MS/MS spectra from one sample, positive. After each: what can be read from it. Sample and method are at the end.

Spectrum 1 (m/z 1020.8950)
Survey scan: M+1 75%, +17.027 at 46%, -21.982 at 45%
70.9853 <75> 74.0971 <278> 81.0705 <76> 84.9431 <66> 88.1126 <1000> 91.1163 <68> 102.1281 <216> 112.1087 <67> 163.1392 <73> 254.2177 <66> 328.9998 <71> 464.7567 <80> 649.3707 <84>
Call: Low-mass fragments fit 102.1281 C6H16N+, 88.1126 C5H14N+, 81.0705 C6H9+, 74.0971 C4H12N+. Eluted at 16.3 min. CE 40.

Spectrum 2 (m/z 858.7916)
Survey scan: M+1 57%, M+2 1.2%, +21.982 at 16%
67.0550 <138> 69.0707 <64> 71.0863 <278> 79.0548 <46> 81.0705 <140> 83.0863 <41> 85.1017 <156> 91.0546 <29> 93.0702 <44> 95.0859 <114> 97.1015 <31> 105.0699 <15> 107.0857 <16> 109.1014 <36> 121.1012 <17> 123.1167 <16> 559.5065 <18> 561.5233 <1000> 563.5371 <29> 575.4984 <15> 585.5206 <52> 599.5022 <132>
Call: Best ion formula, uncertain: C55H104NO5+. Eluted at 16.3 min. CE 40.
Peak formulas, by exact mass: m/z 67.0550 C5H7+ | m/z 69.0707 C5H9+ | m/z 71.0863 C5H11+ | m/z 79.0548 C6H7+ | m/z 81.0705 C6H9+ | m/z 83.0863 C6H11+ | m/z 85.1017 C6H13+ | m/z 93.0702 C7H9+ | m/z 95.0859 C7H11+ | m/z 561.5233 C37H69O3+

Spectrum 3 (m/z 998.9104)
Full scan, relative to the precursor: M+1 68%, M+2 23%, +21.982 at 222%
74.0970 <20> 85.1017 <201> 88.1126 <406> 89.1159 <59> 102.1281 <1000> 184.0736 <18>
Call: Best ion formula, uncertain: C64H120NO6+. A better scan would help confirm this. Estimated probability 0.70. Eluted at 16.3 min. CE 40.
Peak formulas, by exact mass: m/z 85.1017 C6H13+

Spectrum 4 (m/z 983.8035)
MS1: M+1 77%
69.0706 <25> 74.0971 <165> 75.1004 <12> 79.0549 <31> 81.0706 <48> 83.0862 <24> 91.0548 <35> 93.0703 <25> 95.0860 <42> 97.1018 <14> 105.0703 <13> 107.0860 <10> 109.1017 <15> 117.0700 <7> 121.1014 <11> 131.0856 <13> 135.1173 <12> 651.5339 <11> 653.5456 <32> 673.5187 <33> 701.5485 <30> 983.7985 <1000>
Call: Low-mass fragments fit 135.1173 C10H15+, 131.0856 C10H11+, 121.1014 C9H13+, 109.1017 C8H13+, 107.0860 C8H11+, 105.0703 C8H9+, 97.1018 C7H13+, 95.0860 C7H11+, 93.0703 C7H9+, 91.0548 C7H7+, 83.0862 C6H11+, 81.0706 C6H9+, 79.0549 C6H7+, 74.0971 C4H12N+, 69.0706 C5H9+. Eluted at 16.3 min. CE 40.

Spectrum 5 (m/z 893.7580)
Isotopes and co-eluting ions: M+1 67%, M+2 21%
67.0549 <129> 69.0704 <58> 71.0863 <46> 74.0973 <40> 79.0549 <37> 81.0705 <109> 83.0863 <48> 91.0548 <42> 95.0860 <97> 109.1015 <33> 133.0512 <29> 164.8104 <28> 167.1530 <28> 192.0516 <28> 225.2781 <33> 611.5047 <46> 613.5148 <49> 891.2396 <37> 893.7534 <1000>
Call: Low-mass fragments fit 109.1015 C8H13+, 95.0860 C7H11+, 91.0548 C7H7+, 83.0863 C6H11+, 81.0705 C6H9+, 79.0549 C6H7+, 74.0973 C4H12N+, 71.0863 C5H11+, 69.0704 C5H9+, 67.0549 C5H7+. Eluted at 16.3 min. CE 40.

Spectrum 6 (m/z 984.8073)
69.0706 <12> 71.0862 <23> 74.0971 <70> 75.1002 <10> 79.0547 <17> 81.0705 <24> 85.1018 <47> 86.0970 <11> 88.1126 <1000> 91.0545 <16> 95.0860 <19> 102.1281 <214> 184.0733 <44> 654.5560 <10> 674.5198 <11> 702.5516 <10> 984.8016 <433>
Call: Composition C63H108NaO6+; not identified further. The selected precursor is its M+1 isotope peak. The spectrum may be mixed. Eluted at 16.3 min. CE 40.

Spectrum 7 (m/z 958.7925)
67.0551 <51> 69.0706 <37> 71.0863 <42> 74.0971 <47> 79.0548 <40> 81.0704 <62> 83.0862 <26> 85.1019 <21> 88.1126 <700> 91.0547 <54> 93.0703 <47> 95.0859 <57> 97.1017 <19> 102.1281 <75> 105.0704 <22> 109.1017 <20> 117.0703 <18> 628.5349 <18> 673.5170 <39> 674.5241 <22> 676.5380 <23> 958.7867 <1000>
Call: Best ion formula, uncertain: C61H106NaO6+. The selected precursor is its M+1 isotope peak. The spectrum may be mixed. Eluted at 16.3 min. CE 40.

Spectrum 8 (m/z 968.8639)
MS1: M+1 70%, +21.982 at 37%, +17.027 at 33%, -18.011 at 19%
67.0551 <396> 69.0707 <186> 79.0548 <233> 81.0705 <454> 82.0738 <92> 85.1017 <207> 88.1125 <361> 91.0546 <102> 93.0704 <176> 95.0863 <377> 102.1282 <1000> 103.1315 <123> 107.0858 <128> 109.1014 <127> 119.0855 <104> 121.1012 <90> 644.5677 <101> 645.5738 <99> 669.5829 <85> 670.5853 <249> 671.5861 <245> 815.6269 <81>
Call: Best ion formula, uncertain: C62H114NO6+. A better scan would help confirm this. Estimated probability 0.78. Eluted at 16.3 min. CE 40.
Peak formulas, by exact mass: m/z 67.0551 C5H7+ | m/z 69.0707 C5H9+ | m/z 79.0548 C6H7+ | m/z 81.0705 C6H9+ | m/z 85.1017 C6H13+ | m/z 91.0546 C7H7+ | m/z 93.0704 C7H9+ | m/z 95.0863 C7H11+ | m/z 107.0858 C8H11+ | m/z 109.1014 C8H13+ | m/z 119.0855 C9H11+ | m/z 121.1012 C9H13+ | m/z 669.5829 C44H77O4+ | m/z 671.5861 C43H77NO4+•

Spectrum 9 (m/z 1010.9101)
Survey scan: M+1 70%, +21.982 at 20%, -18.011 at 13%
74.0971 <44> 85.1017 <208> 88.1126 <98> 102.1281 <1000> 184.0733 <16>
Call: Composition C65H120NO6+; not identified further. Class: Glycerolipids. A better scan would help confirm this. Estimated probability 0.92. Eluted at 16.3 min. CE 40.
Peak formulas, by exact mass: m/z 85.1017 C6H13+

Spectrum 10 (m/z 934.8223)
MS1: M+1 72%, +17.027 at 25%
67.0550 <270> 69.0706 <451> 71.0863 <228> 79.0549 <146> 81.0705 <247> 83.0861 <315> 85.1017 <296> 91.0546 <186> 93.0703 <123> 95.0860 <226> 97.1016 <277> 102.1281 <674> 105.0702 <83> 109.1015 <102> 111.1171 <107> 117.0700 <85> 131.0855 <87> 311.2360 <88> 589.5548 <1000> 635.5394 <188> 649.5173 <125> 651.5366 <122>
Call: Best ion formula, uncertain: C61H108NO5+. Estimated probability 0.59. Eluted at 16.3 min. CE 40.
Peak formulas, by exact mass: m/z 67.0550 C5H7+ | m/z 69.0706 C5H9+ | m/z 71.0863 C5H11+ | m/z 79.0549 C6H7+ | m/z 81.0705 C6H9+ | m/z 83.0861 C6H11+ | m/z 85.1017 C6H13+ | m/z 91.0546 C7H7+ | m/z 93.0703 C7H9+ | m/z 95.0860 C7H11+ | m/z 97.1016 C7H13+ | m/z 105.0702 C8H9+ | m/z 109.1015 C8H13+ | m/z 111.1171 C8H15+ | m/z 117.0700 C9H9+ | m/z 131.0855 C10H11+ | m/z 589.5548 C39H73O3+ | m/z 635.5394 C43H71O3+ | m/z 649.5173 C43H69O4+ | m/z 651.5366 C43H71O4+

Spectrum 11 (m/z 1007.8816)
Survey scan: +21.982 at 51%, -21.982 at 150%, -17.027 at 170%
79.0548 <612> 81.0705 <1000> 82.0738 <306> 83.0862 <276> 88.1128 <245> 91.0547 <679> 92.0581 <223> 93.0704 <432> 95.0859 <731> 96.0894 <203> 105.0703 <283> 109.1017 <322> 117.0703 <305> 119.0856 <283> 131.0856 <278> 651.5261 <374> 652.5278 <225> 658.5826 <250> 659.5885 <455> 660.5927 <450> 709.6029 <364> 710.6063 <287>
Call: Composition C65H116NO6+; not identified further. Class: Glycerolipids. The selected precursor is its M+1 isotope peak. Estimated probability 0.96. Eluted at 16.3 min. CE 40.

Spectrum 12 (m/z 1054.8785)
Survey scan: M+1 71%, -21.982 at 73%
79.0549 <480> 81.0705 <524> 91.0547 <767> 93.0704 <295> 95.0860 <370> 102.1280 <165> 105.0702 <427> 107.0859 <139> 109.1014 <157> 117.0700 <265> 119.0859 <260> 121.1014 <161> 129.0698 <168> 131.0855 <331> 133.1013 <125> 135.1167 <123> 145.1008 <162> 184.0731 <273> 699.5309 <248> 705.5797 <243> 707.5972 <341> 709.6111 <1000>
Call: Best ion formula, uncertain: C69H116NO6+. Class: Glycerolipids. Estimated probability 0.89. Eluted at 16.3 min. CE 40.
Peak formulas, by exact mass: m/z 79.0549 C6H7+ | m/z 81.0705 C6H9+ | m/z 91.0547 C7H7+ | m/z 93.0704 C7H9+ | m/z 95.0860 C7H11+ | m/z 105.0702 C8H9+ | m/z 107.0859 C8H11+ | m/z 109.1014 C8H13+ | m/z 117.0700 C9H9+ | m/z 119.0859 C9H11+ | m/z 121.1014 C9H13+ | m/z 129.0698 C10H9+ | m/z 131.0855 C10H11+ | m/z 133.1013 C10H13+ | m/z 135.1167 C10H15+ | m/z 145.1008 C11H13+ | m/z 184.0731 C9H12O4+• | m/z 705.5797 C47H77O4+ | m/z 707.5972 C47H79O4+ | m/z 709.6111 C47H81O4+

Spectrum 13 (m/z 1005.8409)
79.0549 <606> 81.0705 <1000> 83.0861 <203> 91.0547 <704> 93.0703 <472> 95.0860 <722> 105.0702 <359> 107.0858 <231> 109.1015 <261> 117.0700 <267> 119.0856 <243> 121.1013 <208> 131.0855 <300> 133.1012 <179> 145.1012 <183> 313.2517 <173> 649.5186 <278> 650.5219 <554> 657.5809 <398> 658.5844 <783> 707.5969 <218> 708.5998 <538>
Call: Low-mass fragments fit 145.1012 C11H13+, 133.1012 C10H13+, 131.0855 C10H11+, 121.1013 C9H13+, 119.0856 C9H11+, 117.0700 C9H9+, 109.1015 C8H13+, 107.0858 C8H11+, 105.0702 C8H9+, 95.0860 C7H11+, 93.0703 C7H9+, 91.0547 C7H7+, 83.0861 C6H11+, 81.0705 C6H9+, 79.0549 C6H7+. The spectrum may be mixed. Eluted at 16.3 min. CE 40.

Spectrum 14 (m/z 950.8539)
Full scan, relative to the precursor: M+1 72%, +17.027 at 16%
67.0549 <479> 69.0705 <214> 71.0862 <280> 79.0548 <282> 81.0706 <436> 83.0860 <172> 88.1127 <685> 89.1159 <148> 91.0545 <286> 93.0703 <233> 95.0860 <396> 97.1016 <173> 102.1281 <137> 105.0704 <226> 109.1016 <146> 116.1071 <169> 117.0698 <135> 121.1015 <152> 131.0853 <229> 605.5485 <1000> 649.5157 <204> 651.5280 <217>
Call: Low-mass fragments fit 131.0853 C10H11+, 121.1015 C9H13+, 117.0698 C9H9+, 109.1016 C8H13+, 105.0704 C8H9+, 102.1281 C6H16N+, 97.1016 C7H13+, 95.0860 C7H11+, 93.0703 C7H9+, 91.0545 C7H7+, 88.1127 C5H14N+, 83.0860 C6H11+, 81.0706 C6H9+, 79.0548 C6H7+, 71.0862 C5H11+, 69.0705 C5H9+, 67.0549 C5H7+. Eluted at 16.3 min. CE 40.

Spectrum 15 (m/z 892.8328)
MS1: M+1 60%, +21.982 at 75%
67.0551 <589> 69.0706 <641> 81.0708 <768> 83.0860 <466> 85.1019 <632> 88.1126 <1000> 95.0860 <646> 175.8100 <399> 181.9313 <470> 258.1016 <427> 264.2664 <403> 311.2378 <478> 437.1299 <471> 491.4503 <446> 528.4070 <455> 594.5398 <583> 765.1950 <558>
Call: Best ion formula, uncertain: C56H110NO6+. Estimated probability 0.86. Eluted at 16.3 min. CE 40.
Peak formulas, by exact mass: m/z 67.0551 C5H7+ | m/z 69.0706 C5H9+ | m/z 81.0708 C6H9+ | m/z 83.0860 C6H11+ | m/z 85.1019 C6H13+ | m/z 95.0860 C7H11+ | m/z 311.2378 C22H31O+ | m/z 491.4503 C32H59O3+

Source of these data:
Organism: Mus musculus
MS platform: Thermo Q Exactive Plus Orbitrap
Method: positive ion mode, reversed phase C18
Treatment: sham surgery (control)
Genotype: Fgf21 floxed control (wild type)
Time: 3 days post-surgery
Material: heart
Sample: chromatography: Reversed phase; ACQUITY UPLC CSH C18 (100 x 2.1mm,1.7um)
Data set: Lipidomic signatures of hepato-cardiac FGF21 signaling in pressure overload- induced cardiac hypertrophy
